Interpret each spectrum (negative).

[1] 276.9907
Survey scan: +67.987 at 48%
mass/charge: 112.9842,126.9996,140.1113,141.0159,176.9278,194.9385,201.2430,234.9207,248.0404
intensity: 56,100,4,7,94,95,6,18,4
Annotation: Likely inorganic or metal-containing ion. RT 9.2 min. Energy setting: 30.

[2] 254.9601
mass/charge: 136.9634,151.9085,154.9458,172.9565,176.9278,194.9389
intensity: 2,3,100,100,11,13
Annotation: Likely inorganic or metal-containing ion. The spectrum may be mixed. RT 9.3 min. Energy setting: 30.

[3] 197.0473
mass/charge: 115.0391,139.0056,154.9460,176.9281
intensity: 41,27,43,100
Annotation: Likely inorganic or metal-containing ion. A better scan would help confirm this. RT 9.2 min. Energy setting: 30.

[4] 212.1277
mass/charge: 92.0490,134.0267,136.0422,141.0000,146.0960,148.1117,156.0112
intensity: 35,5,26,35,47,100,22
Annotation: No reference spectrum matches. Tentative formulas, best first: C11H18NO3- (56% of fragment height). The first would be C11H19NO3 as [M-H]-. Neutral losses: CH2O2 + H2O to 148.1117. The spectrum may be mixed. RT 9.3 min. Energy setting: 30.

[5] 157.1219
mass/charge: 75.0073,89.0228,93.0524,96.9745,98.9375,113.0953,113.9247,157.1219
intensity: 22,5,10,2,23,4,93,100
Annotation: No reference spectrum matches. No confident formula. RT 9.2 min. Energy setting: 30.

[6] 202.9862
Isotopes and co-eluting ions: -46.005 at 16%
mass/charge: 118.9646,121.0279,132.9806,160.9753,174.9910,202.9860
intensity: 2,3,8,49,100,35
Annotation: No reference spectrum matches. Tentative formulas, best first: C3H9O6P2- (87% of fragment height). Neutral losses: CO to 174.9910, C2H2O to 160.9753. RT 9.3 min. Energy setting: 30.

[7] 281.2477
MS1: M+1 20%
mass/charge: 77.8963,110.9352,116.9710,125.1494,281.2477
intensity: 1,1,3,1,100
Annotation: Ion formula C18H33O2-; adduct and structure open. RT 9.3 min. Energy setting: 30.

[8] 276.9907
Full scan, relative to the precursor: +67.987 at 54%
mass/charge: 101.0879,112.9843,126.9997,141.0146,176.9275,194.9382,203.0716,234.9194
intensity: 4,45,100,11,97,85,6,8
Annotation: Likely inorganic or metal-containing ion. RT 9.3 min. Energy setting: 30.

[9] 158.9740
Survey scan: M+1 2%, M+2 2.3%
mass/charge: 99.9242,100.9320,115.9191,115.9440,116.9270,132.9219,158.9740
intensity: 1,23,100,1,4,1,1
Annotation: Likely inorganic or metal-containing ion. RT 9.3 min. Energy setting: 30.

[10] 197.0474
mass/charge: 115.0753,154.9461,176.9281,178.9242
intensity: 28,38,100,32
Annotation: Likely inorganic or metal-containing ion. A better scan would help confirm this. RT 9.3 min. Energy setting: 30.

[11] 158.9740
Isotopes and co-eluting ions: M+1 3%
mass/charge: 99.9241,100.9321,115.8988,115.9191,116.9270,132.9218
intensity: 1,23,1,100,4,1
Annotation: Likely inorganic or metal-containing ion. RT 9.2 min. Energy setting: 30.

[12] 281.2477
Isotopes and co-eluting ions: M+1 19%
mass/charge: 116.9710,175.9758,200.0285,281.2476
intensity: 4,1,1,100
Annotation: Ion formula C18H33O2-; adduct and structure open. RT 9.2 min. Energy setting: 30.

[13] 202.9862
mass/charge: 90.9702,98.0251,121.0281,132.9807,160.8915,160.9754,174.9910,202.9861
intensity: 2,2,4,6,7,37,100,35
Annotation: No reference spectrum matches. Tentative formulas, best first: C3H9O6P2- (72% of fragment height); C6H4ClN2O4- (83% of fragment height). Neutral losses: CO to 174.9910, C2H2O to 160.9754. RT 9.2 min. Energy setting: 30.

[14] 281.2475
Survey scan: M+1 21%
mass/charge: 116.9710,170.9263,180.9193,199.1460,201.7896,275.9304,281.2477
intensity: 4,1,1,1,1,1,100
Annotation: Best ion formula, uncertain: C18H33O2-. RT 9.3 min. Energy setting: 30.

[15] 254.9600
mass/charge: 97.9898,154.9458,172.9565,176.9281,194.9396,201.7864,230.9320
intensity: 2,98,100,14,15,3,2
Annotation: Likely inorganic or metal-containing ion. The spectrum may be mixed. RT 9.2 min. Energy setting: 30.

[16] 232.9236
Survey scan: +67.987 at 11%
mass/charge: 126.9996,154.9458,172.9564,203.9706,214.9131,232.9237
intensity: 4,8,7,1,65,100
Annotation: Likely inorganic or metal-containing ion. RT 9.3 min. Energy setting: 30.

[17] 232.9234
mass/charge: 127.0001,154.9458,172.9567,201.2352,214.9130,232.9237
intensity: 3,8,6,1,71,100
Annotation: Likely inorganic or metal-containing ion. RT 9.2 min. Energy setting: 30.

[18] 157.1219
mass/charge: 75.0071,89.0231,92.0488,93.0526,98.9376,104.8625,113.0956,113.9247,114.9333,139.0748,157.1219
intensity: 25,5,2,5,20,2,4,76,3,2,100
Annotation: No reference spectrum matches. No confident formula. RT 9.2 min. Energy setting: 30.

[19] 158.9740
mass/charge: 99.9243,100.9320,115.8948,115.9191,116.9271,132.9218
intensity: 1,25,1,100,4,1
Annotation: Likely inorganic or metal-containing ion. RT 9.2 min. Energy setting: 30.

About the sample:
Species: Homo sapiens
Mass spectrometer: Thermo Q Exactive Plus Orbitrap
Study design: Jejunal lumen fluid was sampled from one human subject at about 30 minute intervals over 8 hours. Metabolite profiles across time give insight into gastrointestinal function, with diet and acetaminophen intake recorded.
Method: CSH, negative mode
Material: jejunum lumen supernatant
Time: time point 8
Run details: factor: Time point 8
Data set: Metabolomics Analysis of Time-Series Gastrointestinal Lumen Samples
